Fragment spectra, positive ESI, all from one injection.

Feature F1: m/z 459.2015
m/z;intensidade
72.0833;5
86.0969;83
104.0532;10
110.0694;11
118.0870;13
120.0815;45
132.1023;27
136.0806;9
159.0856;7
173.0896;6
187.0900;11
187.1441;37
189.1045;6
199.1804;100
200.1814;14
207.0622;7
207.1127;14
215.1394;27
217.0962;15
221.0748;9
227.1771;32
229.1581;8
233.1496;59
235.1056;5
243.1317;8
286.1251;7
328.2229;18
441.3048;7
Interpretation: Low-mass fragments fit 132.1023 C6H14NO2+, 120.0815 C8H10N+, 118.0870 C5H12NO2+, 86.0969 C5H12N+. No confident formula. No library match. Eluted at 4.1 min.

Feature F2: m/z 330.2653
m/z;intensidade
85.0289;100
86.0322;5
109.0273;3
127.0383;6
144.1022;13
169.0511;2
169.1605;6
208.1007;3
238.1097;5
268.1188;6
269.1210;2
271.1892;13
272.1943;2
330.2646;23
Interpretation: Ion formula probably C18H36NO4+. A better scan would help confirm this. Confidence 0.90. Eluted at 5.5 min.
Peak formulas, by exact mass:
- 85.0289: C4H5O2+
- 144.1022: C7H14NO2+
- 330.2646: precursor

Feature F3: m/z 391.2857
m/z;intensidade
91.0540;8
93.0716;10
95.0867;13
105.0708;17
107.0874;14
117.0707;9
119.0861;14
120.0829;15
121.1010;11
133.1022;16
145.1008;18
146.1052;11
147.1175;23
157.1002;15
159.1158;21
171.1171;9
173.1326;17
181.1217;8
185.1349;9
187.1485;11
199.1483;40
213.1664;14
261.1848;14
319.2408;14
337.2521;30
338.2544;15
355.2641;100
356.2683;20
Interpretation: Likely formula C24H38O4 ([M+H]+, ion C24H39O4+). Likely class: Steroids and steroid derivatives. Confidence 0.84. Eluted at 4.5 min.
Chance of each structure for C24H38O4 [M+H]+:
- 0.06 7alpha-hydroxy-3-oxo-5beta-cholan-24-oate, CC(CCC(=O)O)C1CCC2C3C(O)CC4CC(=O)CCC4(C)C3CCC12C
- 0.05 3a,7k-chenodeoxy-cholic-acid, CC(CCC(=O)O)C1CCC2C3C(=O)CC4CC(O)CCC4(C)C3CCC12C
- 0.89 none of these
Peak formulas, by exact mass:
- 91.0540: C7H7+
- 95.0867: C7H11+
- 105.0708: C8H9+
- 117.0707: C9H9+
- 119.0861: C9H11+
- 121.1010: C9H13+
- 133.1022: C10H13+
- 145.1008: C11H13+
- 147.1175: C11H15+
- 171.1171: C13H15+
- 173.1326: C13H17+
- 187.1485: C14H19+
- 199.1483: C15H19+
- 355.2641: C24H35O2+ (2 H2O lost)

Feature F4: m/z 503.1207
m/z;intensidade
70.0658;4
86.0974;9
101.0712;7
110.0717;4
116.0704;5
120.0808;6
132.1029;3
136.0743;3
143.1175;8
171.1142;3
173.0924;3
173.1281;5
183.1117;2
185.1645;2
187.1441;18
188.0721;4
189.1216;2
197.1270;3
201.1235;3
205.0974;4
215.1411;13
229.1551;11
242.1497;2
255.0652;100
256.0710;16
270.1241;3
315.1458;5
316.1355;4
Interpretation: [M+H]+ of C24H22O12; probably Malonyldaidzin, O=C(O)CC(=O)OCC1OC(Oc2ccc3c(=O)c(-c4ccc(O)cc4)coc3c2)C(O)C(O)C1O or a near isomer. A better scan would help confirm this. Confidence 0.79. Eluted at 3.9 min.
Chance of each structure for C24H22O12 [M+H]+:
- 0.26 Malonyldaidzin, O=C(O)CC(=O)OCC1OC(Oc2ccc3c(=O)c(-c4ccc(O)cc4)coc3c2)C(O)C(O)C1O
- 0.74 none of these
Peak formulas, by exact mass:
- 255.0652: C15H11O4+

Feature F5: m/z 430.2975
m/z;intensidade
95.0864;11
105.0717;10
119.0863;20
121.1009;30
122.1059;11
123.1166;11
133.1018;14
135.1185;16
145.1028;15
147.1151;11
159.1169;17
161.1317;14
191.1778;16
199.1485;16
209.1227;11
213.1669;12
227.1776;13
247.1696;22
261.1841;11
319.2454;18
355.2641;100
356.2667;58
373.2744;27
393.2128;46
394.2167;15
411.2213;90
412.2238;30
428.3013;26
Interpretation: Ion formula probably C26H40NO4+. This ion alone may not settle the call. Eluted at 5.2 min.

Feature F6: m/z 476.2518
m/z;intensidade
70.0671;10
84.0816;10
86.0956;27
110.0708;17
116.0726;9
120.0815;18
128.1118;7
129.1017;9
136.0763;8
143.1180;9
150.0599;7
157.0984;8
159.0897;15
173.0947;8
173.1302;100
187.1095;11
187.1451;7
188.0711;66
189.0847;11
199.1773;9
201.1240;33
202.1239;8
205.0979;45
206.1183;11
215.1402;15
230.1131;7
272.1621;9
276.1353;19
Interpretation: Likely formula C23H33N5O6 ([M+H]+, ion C23H34N5O6+). Confidence 0.96. Eluted at 3.7 min.
Chance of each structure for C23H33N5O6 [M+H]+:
- 0.08 CC(C)CC(NC(=O)C(N)CO)C(=O)NC(C)C(=O)NC(Cc1c[nH]c2ccccc12)C(=O)O (in silico)
- 0.03 CCC(C)C(NC(=O)C(N)CO)C(=O)NC(C)C(=O)NC(Cc1c[nH]c2ccccc12)C(=O)O (in silico)
- 0.89 none of these
Peak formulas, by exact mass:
- 84.0816: C5H10N+
- 110.0708: C5H8N3+
- 120.0815: C8H10N+
- 136.0763: C8H10NO+
- 143.1180: C7H15N2O+
- 157.0984: C7H13N2O2+
- 187.1451: C9H19N2O2+
- 188.0711: C11H10NO2+
- 201.1240: C9H17N2O3+
- 202.1239: C13H16NO+
- 205.0979: C11H13N2O2+
- 206.1183: C12H16NO2+
- 215.1402: C10H19N2O3+
- 272.1621: C12H22N3O4+
- 276.1353: C14H18N3O3+

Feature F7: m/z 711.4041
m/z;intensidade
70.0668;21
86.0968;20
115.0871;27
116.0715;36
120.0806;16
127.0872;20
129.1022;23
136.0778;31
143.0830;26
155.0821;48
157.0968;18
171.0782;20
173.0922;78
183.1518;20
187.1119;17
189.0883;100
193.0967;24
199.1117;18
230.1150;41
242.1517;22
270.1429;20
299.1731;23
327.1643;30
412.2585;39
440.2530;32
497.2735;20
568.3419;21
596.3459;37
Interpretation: Low-mass fragments fit 173.0922 C7H13N2O3+, 155.0821 C7H11N2O2+, 127.0872 C6H11N2O+, 120.0806 C8H10N+, 116.0715 C5H10NO2+, 115.0871 C5H11N2O+, 86.0968 C5H12N+. No confident formula. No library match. Eluted at 3.9 min.

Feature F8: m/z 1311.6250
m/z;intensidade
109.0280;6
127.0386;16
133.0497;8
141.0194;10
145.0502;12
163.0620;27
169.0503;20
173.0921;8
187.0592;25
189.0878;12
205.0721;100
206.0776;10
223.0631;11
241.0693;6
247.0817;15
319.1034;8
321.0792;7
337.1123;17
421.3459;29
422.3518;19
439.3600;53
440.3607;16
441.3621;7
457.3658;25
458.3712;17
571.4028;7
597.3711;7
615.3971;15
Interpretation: Low-mass fragments fit 173.0921 C7H13N2O3+, 145.0502 C6H9O4+, 141.0194 C6H5O4+. No confident formula. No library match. Eluted at 4.5 min.

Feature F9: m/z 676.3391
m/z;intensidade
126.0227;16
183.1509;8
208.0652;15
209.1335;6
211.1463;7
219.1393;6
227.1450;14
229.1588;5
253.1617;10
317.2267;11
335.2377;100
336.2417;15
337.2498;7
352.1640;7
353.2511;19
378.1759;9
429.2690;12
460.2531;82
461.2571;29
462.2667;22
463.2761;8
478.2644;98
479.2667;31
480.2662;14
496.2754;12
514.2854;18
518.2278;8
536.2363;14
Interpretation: Likely formula C32H53NO12S ([M+H]+, ion C32H54NO12S+). Confidence 0.81. Eluted at 4.6 min.
Peak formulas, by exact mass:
- 126.0227: C2H8NO3S+
- 208.0652: C7H14NO4S+
- 209.1335: C16H17+
- 219.1393: C14H19O2+
- 227.1450: C16H19O+
- 229.1588: C16H21O+
- 317.2267: C24H29+
- 335.2377: C24H31O+
- 353.2511: C21H37O2S+
- 429.2690: C23H41O5S+
- 462.2667: C29H36NO4+
- 463.2761: C23H43O7S+
- 478.2644: C26H40NO5S+
- 496.2754: C26H42NO6S+
- 514.2854: C26H44NO7S+
- 518.2278: C20H40NO12S+

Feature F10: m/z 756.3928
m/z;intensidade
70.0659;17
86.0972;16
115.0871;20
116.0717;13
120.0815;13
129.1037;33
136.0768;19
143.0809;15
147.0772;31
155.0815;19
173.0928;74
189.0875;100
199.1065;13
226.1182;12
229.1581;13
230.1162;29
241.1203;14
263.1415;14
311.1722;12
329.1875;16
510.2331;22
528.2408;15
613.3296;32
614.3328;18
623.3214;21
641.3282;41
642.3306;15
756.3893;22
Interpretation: Low-mass fragments fit 173.0928 C7H13N2O3+, 147.0772 C5H11N2O3+, 136.0768 C8H10NO+, 120.0815 C8H10N+, 116.0717 C5H10NO2+, 115.0871 C5H11N2O+, 86.0972 C5H12N+, 70.0659 C4H8N+. No confident formula. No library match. Eluted at 3.8 min.

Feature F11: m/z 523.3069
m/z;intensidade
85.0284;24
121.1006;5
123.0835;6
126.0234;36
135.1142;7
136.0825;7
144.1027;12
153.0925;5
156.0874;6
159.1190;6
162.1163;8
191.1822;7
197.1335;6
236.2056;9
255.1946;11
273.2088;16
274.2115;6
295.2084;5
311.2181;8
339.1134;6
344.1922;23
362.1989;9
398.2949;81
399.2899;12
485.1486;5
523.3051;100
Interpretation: Low-mass fragments fit 144.1027 C7H14NO2+, 85.0284 C4H5O2+. No confident formula. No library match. Eluted at 4.8 min.

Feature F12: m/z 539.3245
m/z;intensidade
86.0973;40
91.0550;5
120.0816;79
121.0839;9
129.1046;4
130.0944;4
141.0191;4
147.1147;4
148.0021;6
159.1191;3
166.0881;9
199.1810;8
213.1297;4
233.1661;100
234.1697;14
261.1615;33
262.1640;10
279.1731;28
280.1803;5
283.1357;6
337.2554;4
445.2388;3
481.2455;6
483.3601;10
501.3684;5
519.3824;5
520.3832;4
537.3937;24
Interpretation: Likely formula C30H42N4O5 ([M+H]+, ion C30H43N4O5+). Confidence 0.85. Eluted at 4.7 min.
Peak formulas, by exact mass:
- 86.0973: C5H12N+
- 91.0550: C7H7+
- 120.0816: C8H10N+
- 199.1810: C11H23N2O+
- 233.1661: C14H21N2O+
- 261.1615: C15H21N2O2+
- 279.1731: C18H21N3+•
- 481.2455: C26H33N4O5+ (C4H10 lost)

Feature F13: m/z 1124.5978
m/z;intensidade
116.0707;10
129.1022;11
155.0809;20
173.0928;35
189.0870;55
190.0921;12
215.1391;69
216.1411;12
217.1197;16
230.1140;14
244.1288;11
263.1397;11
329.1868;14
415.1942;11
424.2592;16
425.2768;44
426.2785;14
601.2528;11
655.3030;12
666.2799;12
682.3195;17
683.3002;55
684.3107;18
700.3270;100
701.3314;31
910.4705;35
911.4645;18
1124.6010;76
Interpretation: Low-mass fragments fit 173.0928 C7H13N2O3+, 116.0707 C5H10NO2+. No confident formula. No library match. Eluted at 4.2 min.

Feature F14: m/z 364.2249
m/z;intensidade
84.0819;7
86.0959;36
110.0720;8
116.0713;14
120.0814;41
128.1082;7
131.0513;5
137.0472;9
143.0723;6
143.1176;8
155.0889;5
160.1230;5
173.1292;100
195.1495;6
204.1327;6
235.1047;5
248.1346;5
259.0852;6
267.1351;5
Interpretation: Likely formula C19H29N3O4 ([M+H]+, ion C19H30N3O4+). A better scan would help confirm this. Confidence 0.88. Eluted at 3.8 min.
Chance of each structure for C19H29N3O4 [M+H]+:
- 0.11 Phe-Val-Val, CC(C)C(NC(=O)C(NC(=O)C(N)Cc1ccccc1)C(C)C)C(=O)O
- 0.04 Val-Phe-Val, CC(C)C(N)C(=O)NC(Cc1ccccc1)C(=O)NC(C(=O)O)C(C)C
- 0.85 none of these
Peak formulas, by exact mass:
- 84.0819: C5H10N+
- 86.0959: C5H12N+
- 110.0720: C5H8N3+
- 116.0713: C5H10NO2+
- 120.0814: C8H10N+
- 128.1082: C7H14NO+
- 143.1176: C7H15N2O+
- 173.1292: C8H17N2O2+
- 195.1495: C11H19N2O+
- 267.1351: C13H19N2O4+ (C6H11N lost)

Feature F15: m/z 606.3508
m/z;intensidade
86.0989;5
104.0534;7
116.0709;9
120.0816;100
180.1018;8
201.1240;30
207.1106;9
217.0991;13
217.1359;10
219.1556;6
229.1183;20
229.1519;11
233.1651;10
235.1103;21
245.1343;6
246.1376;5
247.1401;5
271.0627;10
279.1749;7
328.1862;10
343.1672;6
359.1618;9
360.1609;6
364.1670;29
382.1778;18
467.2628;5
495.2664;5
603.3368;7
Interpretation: Likely formula C30H47N5O8 ([M+H]+, ion C30H48N5O8+). A better scan would help confirm this. Confidence 0.85. Eluted at 4.5 min.
Peak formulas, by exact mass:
- 116.0709: C5H10NO2+
- 120.0816: C8H10N+
- 180.1018: C10H14NO2+
- 201.1240: C9H17N2O3+
- 233.1651: C14H21N2O+
- 245.1343: C19H17+
- 247.1401: C9H19N4O4+
- 279.1749: C20H23O+
- 343.1672: C19H23N2O4+
- 359.1618: C19H23N2O5+
- 382.1778: C23H26O5+•

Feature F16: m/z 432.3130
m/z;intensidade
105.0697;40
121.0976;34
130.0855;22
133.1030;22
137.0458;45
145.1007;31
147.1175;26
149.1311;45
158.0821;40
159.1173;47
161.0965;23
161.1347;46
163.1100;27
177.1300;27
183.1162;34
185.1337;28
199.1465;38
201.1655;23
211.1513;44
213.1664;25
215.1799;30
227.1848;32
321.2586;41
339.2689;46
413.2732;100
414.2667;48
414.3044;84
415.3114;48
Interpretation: The ion is C26H42NO4+. Eluted at 5.8 min.

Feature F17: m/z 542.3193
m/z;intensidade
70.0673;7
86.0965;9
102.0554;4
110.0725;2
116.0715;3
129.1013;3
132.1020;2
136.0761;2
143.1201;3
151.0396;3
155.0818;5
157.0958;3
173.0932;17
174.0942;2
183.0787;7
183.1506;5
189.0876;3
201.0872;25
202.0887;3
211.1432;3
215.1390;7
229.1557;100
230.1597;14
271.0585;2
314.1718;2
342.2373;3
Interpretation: Ion formula probably C25H44N5O8+. Confidence 0.90. Eluted at 3.9 min.
Peak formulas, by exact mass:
- 86.0965: C5H12N+
- 155.0818: C7H11N2O2+
- 173.0932: C7H13N2O3+
- 183.1506: C10H19N2O+
- 201.0872: C8H13N2O4+
- 215.1390: C10H19N2O3+
- 229.1557: C11H21N2O3+

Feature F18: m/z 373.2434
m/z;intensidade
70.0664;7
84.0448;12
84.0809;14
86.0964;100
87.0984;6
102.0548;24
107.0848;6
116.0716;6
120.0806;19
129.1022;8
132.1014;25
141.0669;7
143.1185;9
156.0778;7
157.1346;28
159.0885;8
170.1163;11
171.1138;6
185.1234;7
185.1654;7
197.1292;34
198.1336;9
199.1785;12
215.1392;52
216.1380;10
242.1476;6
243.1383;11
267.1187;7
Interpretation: Low-mass fragments fit 171.1138 C8H15N2O2+, 157.1346 C8H17N2O+, 143.1185 C7H15N2O+, 141.0669 C6H9N2O2+, 116.0716 C5H10NO2+, 102.0548 C4H8NO2+, 86.0964 C5H12N+, 84.0809 C5H10N+, 84.0448 C4H6NO+. No confident formula. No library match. Eluted at 3.7 min.

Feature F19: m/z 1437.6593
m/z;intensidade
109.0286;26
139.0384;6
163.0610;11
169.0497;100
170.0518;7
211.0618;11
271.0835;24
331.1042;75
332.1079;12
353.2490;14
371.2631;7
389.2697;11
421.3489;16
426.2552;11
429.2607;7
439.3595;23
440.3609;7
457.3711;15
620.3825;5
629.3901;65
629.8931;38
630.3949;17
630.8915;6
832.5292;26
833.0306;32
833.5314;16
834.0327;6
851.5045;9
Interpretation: Low-mass fragments fit 163.0610 C6H11O5+, 109.0286 C6H5O2+. No confident formula. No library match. Eluted at 5.3 min.

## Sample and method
Species: Acinonyx jubatus
Instrument: maXis
Study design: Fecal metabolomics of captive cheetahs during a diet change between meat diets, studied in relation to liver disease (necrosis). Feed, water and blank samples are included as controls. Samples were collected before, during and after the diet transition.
This injection: treatment: original diet (Special Beef); method: C18 positive ESI maXis; health: healthy; material: feces
Project: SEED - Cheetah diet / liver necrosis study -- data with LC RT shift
